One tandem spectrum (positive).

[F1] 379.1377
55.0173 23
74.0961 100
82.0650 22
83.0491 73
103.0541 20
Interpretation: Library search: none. No confident formula. By mass alone: 103.0541 C8H7+, 83.0491 C5H7O+, 82.0650 C5H8N+, 74.0961 C4H12N+, 55.0173 C3H3O+.
